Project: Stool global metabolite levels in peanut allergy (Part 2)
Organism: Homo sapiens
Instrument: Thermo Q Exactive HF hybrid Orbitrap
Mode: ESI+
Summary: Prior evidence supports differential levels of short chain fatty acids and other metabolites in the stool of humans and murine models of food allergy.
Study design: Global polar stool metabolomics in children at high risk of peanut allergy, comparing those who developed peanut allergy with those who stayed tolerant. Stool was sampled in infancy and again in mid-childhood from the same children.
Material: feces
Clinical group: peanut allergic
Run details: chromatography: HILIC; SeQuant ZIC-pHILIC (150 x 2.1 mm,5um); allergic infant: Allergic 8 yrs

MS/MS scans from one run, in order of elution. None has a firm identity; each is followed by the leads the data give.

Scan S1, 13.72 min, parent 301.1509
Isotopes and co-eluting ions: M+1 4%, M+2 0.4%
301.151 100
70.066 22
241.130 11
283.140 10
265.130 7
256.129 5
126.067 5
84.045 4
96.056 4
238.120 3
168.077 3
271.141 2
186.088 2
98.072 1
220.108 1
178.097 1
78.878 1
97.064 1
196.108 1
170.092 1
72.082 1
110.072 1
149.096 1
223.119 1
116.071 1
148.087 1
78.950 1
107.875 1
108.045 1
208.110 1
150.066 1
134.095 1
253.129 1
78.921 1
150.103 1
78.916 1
Precursor loses H2O to 283.140, 2 H2O to 265.130, CH3NO to 256.129, C2H4O2 to 241.130. C12H21N4O5+; most likely C12H20N4O5 as [M+H]+. No structure assigned. Class: Carboxylic acids and derivatives. Estimated probability 0.80.

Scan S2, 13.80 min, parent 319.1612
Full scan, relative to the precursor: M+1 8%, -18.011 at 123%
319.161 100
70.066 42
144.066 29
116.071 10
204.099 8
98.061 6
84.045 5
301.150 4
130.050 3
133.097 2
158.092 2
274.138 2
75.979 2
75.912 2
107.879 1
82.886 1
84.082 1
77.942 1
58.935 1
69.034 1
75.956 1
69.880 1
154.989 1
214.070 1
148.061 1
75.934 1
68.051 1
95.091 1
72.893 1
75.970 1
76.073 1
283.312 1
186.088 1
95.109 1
C12H23N4O6+; most likely C12H22N4O6 as [M+H]+. No structure assigned. Class: Carboxylic acids and derivatives. Estimated probability 0.75.
Ranked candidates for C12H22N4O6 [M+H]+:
Imidazolone A, NC(CCCN=C1NC(=O)C(CC(O)C(O)CO)N1)C(=O)O: 0.10
NC1=NC(CC(O)C(O)CO)C(=O)N1CCCC(N)C(=O)O: 0.10
NC(CCCN=C1NC(C(=O)O)CC(C(O)CO)N1)C(=O)O (in silico): 0.03
NC(CCCN=C1NCC(C(=O)C(O)C(O)CO)N1)C(=O)O (in silico): 0.03
other: 0.74

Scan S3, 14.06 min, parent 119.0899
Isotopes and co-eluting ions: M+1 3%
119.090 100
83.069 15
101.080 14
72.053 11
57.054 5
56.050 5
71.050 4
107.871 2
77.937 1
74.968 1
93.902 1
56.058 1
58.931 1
Precursor loses H2O to 101.080, 2 H2O to 83.069.
